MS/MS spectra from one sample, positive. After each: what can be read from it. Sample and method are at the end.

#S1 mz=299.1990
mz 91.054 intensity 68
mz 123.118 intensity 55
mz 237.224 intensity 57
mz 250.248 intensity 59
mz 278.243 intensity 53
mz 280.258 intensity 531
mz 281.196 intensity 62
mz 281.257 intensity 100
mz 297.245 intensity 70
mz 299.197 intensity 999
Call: Best ion formula, uncertain: C20H27O2+. This ion alone may not settle the call. RT 305 s.

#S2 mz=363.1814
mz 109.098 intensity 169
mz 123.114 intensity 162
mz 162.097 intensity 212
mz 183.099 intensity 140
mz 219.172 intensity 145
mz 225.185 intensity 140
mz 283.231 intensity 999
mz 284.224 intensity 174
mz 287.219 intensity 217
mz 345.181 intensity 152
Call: Best ion formula, uncertain: C15H32NaO6S+. This scan alone may not settle the call. Some main peaks are unassigned, so the spectrum may be mixed. RT 307 s.

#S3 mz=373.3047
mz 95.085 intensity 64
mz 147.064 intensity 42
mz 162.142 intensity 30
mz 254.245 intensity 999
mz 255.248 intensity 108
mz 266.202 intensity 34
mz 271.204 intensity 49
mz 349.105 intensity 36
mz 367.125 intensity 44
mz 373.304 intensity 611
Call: Tentatively CCCCCCCCCCCCCC(=O)NCCN(CCO)CC(=O)O or a related isomer (C20H40N2O4, [M+H]+). Likely class: Carboxylic acids and derivatives. (p = 0.69). RT 311 s.
Peak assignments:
  95.085 = C7H11+
  147.064 = C6H11O4+
  254.245 = C16H32NO+
  373.304 = C20H41N2O4+ (precursor)
Ranked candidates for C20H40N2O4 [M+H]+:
  CCCCCCCCCCCCCC(=O)NCCN(CCO)CC(=O)O (0.69)
  something else (0.31)

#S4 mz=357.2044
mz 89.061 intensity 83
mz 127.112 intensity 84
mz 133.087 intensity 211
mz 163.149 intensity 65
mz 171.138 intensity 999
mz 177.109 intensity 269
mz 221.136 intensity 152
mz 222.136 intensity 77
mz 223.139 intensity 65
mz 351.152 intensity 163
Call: Best ion formula, uncertain: C20H30NaO4+. This ion alone may not settle the call. (p = 0.70). RT 303 s.
Peak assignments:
  127.112 = C8H15O+
  171.138 = C10H19O2+

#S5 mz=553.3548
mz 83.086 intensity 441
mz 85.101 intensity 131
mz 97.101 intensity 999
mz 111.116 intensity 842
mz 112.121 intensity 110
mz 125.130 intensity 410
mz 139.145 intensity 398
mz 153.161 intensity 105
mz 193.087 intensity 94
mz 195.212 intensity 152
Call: Fragments with one fitting formula: 111.116 C8H15+, 97.101 C7H13+, 85.101 C6H13+, 83.086 C6H11+. RT 308 s.

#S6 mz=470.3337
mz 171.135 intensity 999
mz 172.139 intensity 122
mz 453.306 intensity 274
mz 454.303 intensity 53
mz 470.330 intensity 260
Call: Best ion formula, uncertain: C22H48NO9+. This ion alone may not settle the call. Some main peaks are unassigned, so the spectrum may be mixed. RT 298 s.

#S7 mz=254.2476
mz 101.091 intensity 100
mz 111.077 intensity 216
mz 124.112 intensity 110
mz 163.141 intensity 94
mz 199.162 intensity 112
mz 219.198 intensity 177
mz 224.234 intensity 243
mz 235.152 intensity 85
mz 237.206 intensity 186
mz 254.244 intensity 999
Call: Best ion formula, uncertain: C16H32NO+. RT 310 s.

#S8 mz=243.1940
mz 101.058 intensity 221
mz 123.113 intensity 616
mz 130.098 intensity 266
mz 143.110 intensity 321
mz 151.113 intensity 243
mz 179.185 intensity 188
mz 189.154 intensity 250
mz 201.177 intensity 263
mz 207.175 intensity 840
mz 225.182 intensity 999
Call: Best ion formula, uncertain: C14H27O3+. This scan alone may not settle the call. (p = 0.86). RT 313 s.
Peak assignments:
  101.058 = C5H9O2+
  207.175 = C14H23O+ (2 H2O lost)
  225.182 = C14H25O2+ (H2O lost)
Ranked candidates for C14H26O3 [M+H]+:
  CCC(C)C1OC2CCC(O)OC2C(C)C1C (0.14)
  5-hydroxy-14-methyl-oxacyclotetradecan-2-one, CC1CCCCCCCCC(O)CCC(=O)O1 (0.05)
  4-hydroxy-14-methyl-oxacyclotetradecan-2-one, CC1CCCCCCCCCC(O)CC(=O)O1 (0.05)
  something else (0.76)

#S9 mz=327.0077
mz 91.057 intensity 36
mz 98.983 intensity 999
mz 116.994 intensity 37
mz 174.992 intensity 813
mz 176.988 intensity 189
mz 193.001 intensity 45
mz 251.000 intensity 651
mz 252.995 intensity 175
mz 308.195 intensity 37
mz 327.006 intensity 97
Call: Ion formula C9H19Cl3O4P+; adduct and structure open. This scan alone may not settle the call. RT 296 s.

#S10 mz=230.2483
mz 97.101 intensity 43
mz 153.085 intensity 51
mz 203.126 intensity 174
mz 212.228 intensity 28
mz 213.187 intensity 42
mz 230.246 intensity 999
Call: Best ion formula, uncertain: C14H32NO+. This scan alone may not settle the call. RT 316 s.

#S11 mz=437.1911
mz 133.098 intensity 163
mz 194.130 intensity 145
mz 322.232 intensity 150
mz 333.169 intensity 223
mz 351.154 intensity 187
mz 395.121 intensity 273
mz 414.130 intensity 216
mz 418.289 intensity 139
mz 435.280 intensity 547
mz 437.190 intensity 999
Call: Best ion formula, uncertain: C24H30NaO6+. This scan alone may not settle the call. RT 314 s.

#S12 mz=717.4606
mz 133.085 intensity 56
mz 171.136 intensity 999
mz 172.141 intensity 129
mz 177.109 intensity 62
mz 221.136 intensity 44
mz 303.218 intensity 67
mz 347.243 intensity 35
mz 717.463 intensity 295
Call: [M+H]+ of C34H68O15, probably CCCCCCCC(=O)OCCOCCOCCOCCOCCOCCOCCOCCOCCOCCOCCOCCOCCO. Likely class: Fatty Acyls. (p = 0.73). RT 304 s.
Peak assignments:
  133.085 = C6H13O3+ (piece *CCOCCOCCO)
  171.136 = C10H19O2+ (piece *CCOC(=O)CCCCCCC)
  221.136 = C10H21O5+ (piece *CCOCCOCCOCCOCCO)
  717.463 = C34H69O15+ (precursor)
Ranked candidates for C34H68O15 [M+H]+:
  CCCCCCCC(=O)OCCOCCOCCOCCOCCOCCOCCOCCOCCOCCOCCOCCOCCO (0.73)
  something else (0.27)

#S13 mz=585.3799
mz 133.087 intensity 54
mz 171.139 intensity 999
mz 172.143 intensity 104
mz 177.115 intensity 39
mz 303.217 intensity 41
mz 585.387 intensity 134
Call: Best ion formula, uncertain: C28H57O12+. This scan alone may not settle the call. RT 300 s.

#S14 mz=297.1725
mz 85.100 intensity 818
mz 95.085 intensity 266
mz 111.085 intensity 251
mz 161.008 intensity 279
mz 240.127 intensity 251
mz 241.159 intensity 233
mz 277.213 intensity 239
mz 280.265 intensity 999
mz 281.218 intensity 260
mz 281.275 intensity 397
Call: Fragments with one fitting formula: 95.085 C7H11+, 85.100 C6H13+. RT 302 s.

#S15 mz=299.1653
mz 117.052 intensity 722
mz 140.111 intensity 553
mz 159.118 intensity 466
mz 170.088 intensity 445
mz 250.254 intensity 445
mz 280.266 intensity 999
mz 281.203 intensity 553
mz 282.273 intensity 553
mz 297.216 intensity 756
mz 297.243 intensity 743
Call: Best ion formula, uncertain: C19H23O3+. This scan alone may not settle the call. Some main peaks are unassigned, so the spectrum may be mixed. RT 306 s.

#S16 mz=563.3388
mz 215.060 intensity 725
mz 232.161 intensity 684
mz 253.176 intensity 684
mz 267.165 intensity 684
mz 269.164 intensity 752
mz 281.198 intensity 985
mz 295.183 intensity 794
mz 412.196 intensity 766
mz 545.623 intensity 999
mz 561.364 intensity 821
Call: Ion formula C26H52NaO11+; adduct and structure open. This ion alone may not settle the call. RT 302 s.

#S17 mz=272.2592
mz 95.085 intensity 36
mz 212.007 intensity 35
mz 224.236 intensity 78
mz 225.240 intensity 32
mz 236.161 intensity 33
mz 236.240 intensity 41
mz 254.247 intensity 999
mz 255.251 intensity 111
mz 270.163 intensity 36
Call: Ion C16H34NO2+, likely [M+H]+ of C16H33NO2; structure open. This scan alone may not settle the call. (p = 0.88). RT 310 s.
Peak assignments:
  224.236 = C15H30N+ (CH4O2 lost)
  254.247 = C16H32NO+ (H2O lost)

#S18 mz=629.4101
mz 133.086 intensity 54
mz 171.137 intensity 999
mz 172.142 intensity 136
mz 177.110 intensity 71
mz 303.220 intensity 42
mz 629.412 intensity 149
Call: [M+H]+ of C30H60O13; best candidate, uncertain: CCCCCCCC(=O)OCCOCCOCCOCCOCCOCCOCCOCCOCCOCCOCCO. Likely class: Fatty Acyls. (p = 0.68). RT 302 s.
Peak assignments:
  133.086 = C6H13O3+
  171.137 = C10H19O2+
  177.110 = C8H17O4+
  629.412 = C30H61O13+ (precursor)
Ranked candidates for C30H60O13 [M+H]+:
  CCCCCCCC(=O)OCCOCCOCCOCCOCCOCCOCCOCCOCCOCCOCCO (0.68)
  CCCCC(CC)C(=O)OCCOCCOCCOCCOCCOCCOCCOCCOCCOCCOCCO (0.07)
  something else (0.25)

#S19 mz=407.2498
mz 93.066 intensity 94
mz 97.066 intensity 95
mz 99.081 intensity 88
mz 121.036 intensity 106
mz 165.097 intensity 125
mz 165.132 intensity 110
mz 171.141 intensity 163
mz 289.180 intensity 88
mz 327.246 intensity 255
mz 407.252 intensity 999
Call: Fragments with one fitting formula: 99.081 C6H11O+. RT 309 s.

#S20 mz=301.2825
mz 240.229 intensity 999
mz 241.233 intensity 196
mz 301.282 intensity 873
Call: Tentatively lauramidopropyl dimethylamine oxide, CCCCCCCCCCCC(=O)NCCC[N+](C)(C)[O-] or a related isomer (C17H36N2O2, [M+H]+). Likely class: Fatty Acyls. (p = 0.61). RT 297 s.
Peak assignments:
  240.229 = C15H30NO+ (C2H7NO lost)
  301.282 = C17H37N2O2+ (precursor)
Ranked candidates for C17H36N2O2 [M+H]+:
  lauramidopropyl dimethylamine oxide, CCCCCCCCCCCC(=O)NCCC[N+](C)(C)[O-] (0.61)
  something else (0.39)

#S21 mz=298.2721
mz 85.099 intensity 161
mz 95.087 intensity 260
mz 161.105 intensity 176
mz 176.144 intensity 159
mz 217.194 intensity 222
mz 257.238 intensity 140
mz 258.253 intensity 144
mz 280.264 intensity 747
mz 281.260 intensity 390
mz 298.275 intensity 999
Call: Best ion formula, uncertain: C18H36NO2+. RT 304 s.

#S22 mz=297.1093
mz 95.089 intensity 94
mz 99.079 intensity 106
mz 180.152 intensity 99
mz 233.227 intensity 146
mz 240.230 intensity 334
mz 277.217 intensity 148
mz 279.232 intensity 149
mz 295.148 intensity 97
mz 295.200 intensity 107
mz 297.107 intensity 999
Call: Best ion formula, uncertain: C13H17N2O6+. The call may need more than this one scan. RT 295 s.

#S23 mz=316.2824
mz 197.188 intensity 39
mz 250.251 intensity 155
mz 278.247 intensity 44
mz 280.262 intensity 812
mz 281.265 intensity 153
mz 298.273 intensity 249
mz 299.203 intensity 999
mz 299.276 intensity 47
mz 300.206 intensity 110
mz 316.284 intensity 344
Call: Ion C18H38NO3+, likely [M+H]+ of C18H37NO3; structure open. RT 304 s.

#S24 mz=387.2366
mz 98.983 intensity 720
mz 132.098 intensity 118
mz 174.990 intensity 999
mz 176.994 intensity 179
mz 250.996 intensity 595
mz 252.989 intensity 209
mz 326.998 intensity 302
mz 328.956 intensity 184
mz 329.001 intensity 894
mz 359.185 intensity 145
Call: Best ion formula, uncertain: C18H36NaO7+. This ion alone may not settle the call. Some main peaks are unassigned, so the spectrum may be mixed. RT 296 s.

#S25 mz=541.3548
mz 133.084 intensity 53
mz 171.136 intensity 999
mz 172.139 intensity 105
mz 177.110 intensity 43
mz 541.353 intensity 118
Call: [M+H]+ of C26H52O11; best candidate, uncertain: CCCCCCCC(=O)OCCOCCOCCOCCOCCOCCOCCOCCOCCO. Likely class: Fatty Acyls. (p = 0.52). RT 300 s.
Peak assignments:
  171.136 = C10H19O2+
  177.110 = C8H17O4+
  541.353 = C26H53O11+ (precursor)
Ranked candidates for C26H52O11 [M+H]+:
  CCCCCCCC(=O)OCCOCCOCCOCCOCCOCCOCCOCCOCCO (0.52)
  CCCCC(CC)C(=O)OCCOCCOCCOCCOCCOCCOCCOCCOCCO (0.14)
  something else (0.34)

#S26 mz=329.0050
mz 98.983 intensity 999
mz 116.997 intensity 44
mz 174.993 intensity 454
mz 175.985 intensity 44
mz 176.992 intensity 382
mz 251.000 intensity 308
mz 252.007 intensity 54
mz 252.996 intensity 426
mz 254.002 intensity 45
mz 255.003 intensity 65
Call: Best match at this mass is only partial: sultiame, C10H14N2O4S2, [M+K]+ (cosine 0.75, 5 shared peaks). RT 297 s.

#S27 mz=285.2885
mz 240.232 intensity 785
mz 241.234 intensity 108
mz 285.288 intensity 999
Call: Likely N-[3-(Dimethylamino)propyl]dodecanamide, CCCCCCCCCCCC(=O)NCCCN(C)C or a close isomer (C17H36N2O, [M+H]+). Likely class: Fatty Acyls. (p = 0.90). RT 294 s.
Peak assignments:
  240.232 = C15H30NO+ (C2H7N lost)
  285.288 = C17H37N2O+ (precursor)
Ranked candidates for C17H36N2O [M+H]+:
  N-[3-(Dimethylamino)propyl]dodecanamide, CCCCCCCCCCCC(=O)NCCCN(C)C (0.90)
  something else (0.10)

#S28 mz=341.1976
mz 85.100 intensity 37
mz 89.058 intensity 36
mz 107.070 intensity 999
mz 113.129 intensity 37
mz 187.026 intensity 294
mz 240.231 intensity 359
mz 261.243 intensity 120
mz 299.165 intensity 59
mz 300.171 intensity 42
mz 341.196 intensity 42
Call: Tentatively 2-(2-undecoxyethoxy)ethyl hydrogen sulfate, CCCCCCCCCCCOCCOCCOS(=O)(=O)O or a related isomer (C15H32O6S, [M+H]+). Likely class: Organic sulfuric acids and derivatives. This scan alone may not settle the call. (p = 0.60). RT 311 s.
Peak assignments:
  107.070 = C4H11O3+
  187.026 = C4H11O6S+
  261.243 = C15H33O3+ (SO3 lost)
  341.196 = C15H33O6S+ (precursor)
Ranked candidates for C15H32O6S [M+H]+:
  2-(2-undecoxyethoxy)ethyl hydrogen sulfate, CCCCCCCCCCCOCCOCCOS(=O)(=O)O (0.60)
  something else (0.40)

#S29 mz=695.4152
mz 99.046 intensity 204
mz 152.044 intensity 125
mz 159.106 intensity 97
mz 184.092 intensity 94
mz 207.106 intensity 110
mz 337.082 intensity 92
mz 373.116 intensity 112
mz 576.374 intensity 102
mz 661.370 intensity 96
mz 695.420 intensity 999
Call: Best ion formula, uncertain: C32H64NaO14+. This ion alone may not settle the call. RT 304 s.

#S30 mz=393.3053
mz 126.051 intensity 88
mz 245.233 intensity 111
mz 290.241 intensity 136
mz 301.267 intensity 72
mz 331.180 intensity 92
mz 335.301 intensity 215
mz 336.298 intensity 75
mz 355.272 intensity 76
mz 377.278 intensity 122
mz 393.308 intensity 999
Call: Tentatively Myristamidopropyl betaine, CCCCCCCCCCCCCC(=O)NCCC[N+](C)(C)CC(=O)[O-] or a related isomer (C21H42N2O3, [M+Na]+). This scan alone may not settle the call. (p = 0.70). RT 316 s.
Peak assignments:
  126.051 = C4H9NNaO2+
  335.301 = C19H40N2NaO+ (C2H2O2 lost)
  377.278 = C20H38N2NaO3+ (CH4 lost)
  393.308 = C21H42N2NaO3+ (precursor)
Ranked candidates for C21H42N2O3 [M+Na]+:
  Myristamidopropyl betaine, CCCCCCCCCCCCCC(=O)NCCC[N+](C)(C)CC(=O)[O-] (0.70)
  something else (0.30)

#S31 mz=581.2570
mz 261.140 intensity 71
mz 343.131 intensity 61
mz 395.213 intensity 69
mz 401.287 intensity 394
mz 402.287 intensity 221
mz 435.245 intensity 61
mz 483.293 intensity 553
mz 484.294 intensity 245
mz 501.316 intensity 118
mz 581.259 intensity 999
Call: Best ion formula, uncertain: C24H46NaO12S+. This scan alone may not settle the call. (p = 0.71). RT 304 s.
Peak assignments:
  483.293 = C24H44NaO8+ (H2O4S lost)
  581.259 = C24H46NaO12S+ (precursor)

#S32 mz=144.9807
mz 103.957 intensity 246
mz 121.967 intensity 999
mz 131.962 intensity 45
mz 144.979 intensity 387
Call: Likely inorganic or metal-containing ion. (p = 0.80). RT 307 s.

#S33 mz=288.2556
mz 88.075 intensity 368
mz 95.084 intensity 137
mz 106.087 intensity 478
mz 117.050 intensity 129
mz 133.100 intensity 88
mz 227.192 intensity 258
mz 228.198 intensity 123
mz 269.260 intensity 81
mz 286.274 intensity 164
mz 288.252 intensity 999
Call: Fragments with one fitting formula: 106.087 C4H12NO2+, 88.075 C4H10NO+. RT 314 s.

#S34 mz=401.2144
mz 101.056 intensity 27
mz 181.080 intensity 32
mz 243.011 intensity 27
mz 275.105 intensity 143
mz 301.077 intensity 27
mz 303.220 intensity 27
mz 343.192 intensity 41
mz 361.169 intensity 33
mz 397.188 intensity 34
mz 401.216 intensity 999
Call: Ion formula C18H34NaO8+; adduct and structure open. This scan alone may not settle the call. RT 297 s.

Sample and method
Organism or sample type: Homo sapiens
Acquired on: maXis
Preparation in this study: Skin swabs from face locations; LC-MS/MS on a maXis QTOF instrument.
Sample metadata: treatment: Colgate facial cleanser; time: day 14, 88 hours after use; material: facial skin swab
Study: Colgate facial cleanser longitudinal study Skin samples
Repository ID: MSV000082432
